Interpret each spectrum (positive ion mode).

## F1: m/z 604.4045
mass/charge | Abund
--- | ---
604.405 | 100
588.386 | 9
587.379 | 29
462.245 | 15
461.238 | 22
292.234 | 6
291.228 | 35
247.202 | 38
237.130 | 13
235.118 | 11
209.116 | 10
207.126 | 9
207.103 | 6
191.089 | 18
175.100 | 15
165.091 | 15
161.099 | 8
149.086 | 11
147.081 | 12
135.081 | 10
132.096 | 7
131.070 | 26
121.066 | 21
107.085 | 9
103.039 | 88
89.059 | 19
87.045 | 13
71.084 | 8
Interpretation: Ion formula probably C31H58NO10+. This scan alone may not settle the call. Estimated probability 0.76. It comes off at 4.1 min.
Possible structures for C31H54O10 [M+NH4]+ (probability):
- CCCCCCCCCc1ccc(OCCOCCOCCOCCOCCOCCOCCOCC(=O)O)cc1 0.10
- not listed 0.90

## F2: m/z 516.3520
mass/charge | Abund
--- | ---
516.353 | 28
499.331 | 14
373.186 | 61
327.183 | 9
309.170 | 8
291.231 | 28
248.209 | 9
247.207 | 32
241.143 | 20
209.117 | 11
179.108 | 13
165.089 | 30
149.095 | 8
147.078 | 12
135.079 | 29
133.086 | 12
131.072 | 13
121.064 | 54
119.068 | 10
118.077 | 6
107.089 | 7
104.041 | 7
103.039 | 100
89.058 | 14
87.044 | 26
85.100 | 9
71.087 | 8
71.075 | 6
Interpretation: [M+NH4]+ of C27H46O8; best candidate, uncertain: CCCCCCCCCc1ccc(OCCOCCOCCOCCOCCOCC(=O)O)cc1. Estimated probability 0.61. It comes off at 4.1 min.
Possible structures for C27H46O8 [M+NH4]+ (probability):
- CCCCCCCCCc1ccc(OCCOCCOCCOCCOCCOCC(=O)O)cc1 0.61
- CCC(C)CCC(CC)c1ccc(OCCOCCOCCOCCOCCOCC(=O)O)cc1 0.04
- not listed 0.35

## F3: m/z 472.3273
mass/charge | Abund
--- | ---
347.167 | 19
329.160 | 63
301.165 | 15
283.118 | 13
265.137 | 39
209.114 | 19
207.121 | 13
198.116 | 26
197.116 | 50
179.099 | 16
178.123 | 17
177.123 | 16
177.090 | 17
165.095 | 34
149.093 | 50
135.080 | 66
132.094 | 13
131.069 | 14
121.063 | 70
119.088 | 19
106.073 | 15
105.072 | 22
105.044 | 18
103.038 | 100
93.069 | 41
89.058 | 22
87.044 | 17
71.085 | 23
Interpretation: [M+NH4]+ of C25H42O7; a weak lead is CCCCCCCCCc1ccc(OCCOCCOCCOCCOCC(=O)O)cc1 or something close to it. This scan alone may not settle the call. Estimated probability 0.51. It comes off at 4.1 min.
Possible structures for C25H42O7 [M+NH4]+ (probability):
- CCCCCCCCCc1ccc(OCCOCCOCCOCCOCC(=O)O)cc1 0.17
- CCC(C)CCC(CC)c1ccc(OCCOCCOCCOCCOCC(=O)O)cc1 0.08
- CCCCCCC(C)(C)c1ccc(OCCOCCOCCOCCOCC(=O)O)cc1 (in silico) 0.04
- not listed 0.71

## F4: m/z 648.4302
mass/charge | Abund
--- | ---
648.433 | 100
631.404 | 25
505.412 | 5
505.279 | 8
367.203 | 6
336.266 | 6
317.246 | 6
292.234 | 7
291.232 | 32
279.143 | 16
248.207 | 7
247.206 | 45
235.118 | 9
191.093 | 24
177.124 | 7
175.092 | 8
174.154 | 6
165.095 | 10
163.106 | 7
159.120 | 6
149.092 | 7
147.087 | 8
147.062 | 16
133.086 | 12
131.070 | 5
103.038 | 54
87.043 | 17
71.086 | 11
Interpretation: Ion C33H62NO11+, likely [M+NH4]+ of C33H58O11; structure open. Estimated probability 0.76. It comes off at 4.1 min.
Possible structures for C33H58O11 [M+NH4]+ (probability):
- CCCCCCCCCc1ccc(OCCOCCOCCOCCOCCOCCOCCOCCOCC(=O)O)cc1 (in silico) 0.12
- not listed 0.88

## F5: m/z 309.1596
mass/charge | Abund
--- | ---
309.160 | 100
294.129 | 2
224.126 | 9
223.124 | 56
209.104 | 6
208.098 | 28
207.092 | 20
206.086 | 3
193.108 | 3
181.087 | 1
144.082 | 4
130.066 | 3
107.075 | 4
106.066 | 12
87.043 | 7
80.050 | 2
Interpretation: Ion C19H21N2O2+, likely [M+H]+ of C19H20N2O2; structure open. Estimated probability 0.75. It comes off at 2.2 min.
Possible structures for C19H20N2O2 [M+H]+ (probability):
- 5-(2-methyl-3-pyridin-3-ylindol-1-yl)pentanoic acid, Cc1c(-c2cccnc2)c2ccccc2n1CCCCC(=O)O 0.15
- Cc1ccc(-c2nc3ccccc3n2C(C)(C)C(=O)O)cc1C 0.06
- not listed 0.79

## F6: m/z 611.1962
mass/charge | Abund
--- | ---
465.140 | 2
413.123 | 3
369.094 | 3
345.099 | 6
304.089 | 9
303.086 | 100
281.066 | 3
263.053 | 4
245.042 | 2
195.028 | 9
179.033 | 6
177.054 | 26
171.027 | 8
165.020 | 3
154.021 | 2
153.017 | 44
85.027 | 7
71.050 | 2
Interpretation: [M+H]+ of C28H34O15; a weak lead is Hesperidin, COc1ccc(C2CC(=O)c3c(O)cc(OC4OC(COC5OC(C)C(O)C(O)C5O)C(O)C(O)C4O)cc3O2)cc1O or something close to it. Estimated probability 0.52. It comes off at 2.3 min.
Possible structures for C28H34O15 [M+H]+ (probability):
- Hesperidin, COc1ccc(C2CC(=O)c3c(O)cc(OC4OC(COC5OC(C)C(O)C(O)C5O)C(O)C(O)C4O)cc3O2)cc1O 0.52
- Neohesperidin, COc1ccc(C2CC(=O)c3c(O)cc(OC4OC(CO)C(O)C(O)C4OC4OC(C)C(O)C(O)C4O)cc3O2)cc1O 0.15
- not listed 0.33

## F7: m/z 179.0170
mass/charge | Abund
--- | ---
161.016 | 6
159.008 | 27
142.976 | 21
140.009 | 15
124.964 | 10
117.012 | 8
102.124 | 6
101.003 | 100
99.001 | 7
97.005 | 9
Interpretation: Ion formula probably C4H12NaO2S2+. This scan alone may not settle the call. Estimated probability 0.67. It comes off at 0.6 min.

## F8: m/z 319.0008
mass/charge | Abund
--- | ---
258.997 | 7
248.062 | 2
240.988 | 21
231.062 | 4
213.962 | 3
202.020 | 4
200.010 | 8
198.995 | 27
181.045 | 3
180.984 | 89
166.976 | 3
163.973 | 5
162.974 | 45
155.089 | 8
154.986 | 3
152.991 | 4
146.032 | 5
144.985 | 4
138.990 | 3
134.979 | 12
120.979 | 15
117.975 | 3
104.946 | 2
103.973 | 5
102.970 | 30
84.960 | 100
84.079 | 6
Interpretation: Reads as inorganic or metal-containing ion. Estimated probability 0.80. It comes off at 0.8 min.

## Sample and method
Instrument: Maxis II HD Bruker q-TOF
This injection: run type: standard; material: 2-hydroxy-4-methoxy-6-[(E)-2-phenylethenyl]benzoic acid
Project: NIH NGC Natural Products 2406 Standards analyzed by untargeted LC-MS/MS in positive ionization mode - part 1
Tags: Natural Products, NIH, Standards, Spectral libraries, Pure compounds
